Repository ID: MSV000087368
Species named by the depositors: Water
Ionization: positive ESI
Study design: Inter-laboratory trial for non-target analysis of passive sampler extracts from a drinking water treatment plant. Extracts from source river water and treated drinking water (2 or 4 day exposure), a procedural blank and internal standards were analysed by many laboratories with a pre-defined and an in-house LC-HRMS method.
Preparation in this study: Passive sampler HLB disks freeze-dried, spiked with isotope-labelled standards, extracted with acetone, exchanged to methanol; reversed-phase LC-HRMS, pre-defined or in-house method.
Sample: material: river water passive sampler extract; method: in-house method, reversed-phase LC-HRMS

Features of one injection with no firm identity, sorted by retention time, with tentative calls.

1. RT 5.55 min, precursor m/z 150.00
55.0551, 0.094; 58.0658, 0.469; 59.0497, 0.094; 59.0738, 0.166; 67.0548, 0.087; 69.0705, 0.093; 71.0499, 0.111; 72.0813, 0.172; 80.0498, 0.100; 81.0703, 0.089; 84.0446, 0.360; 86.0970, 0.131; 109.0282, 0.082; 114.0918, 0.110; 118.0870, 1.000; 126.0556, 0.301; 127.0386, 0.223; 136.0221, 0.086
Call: No formula scored well. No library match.

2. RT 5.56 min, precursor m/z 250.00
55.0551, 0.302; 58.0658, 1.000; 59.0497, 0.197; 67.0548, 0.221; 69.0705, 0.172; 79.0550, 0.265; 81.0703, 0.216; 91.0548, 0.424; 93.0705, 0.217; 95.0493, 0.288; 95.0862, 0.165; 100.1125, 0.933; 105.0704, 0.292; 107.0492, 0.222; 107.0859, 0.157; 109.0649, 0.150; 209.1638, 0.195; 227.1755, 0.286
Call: By mass alone: 95.0493 C6H7O+. No formula scored well. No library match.

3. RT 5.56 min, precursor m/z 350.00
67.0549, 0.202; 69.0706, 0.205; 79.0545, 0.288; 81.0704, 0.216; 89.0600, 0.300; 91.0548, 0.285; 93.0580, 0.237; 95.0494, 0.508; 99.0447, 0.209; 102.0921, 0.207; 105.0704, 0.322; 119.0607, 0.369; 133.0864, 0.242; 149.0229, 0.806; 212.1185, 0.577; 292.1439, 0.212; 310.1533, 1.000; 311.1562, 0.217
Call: By mass alone: 119.0607 C7H7N2+, 95.0494 C6H7O+, 89.0600 C4H9O2+, 81.0704 C6H9+, 79.0545 C6H7+. No formula scored well. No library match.
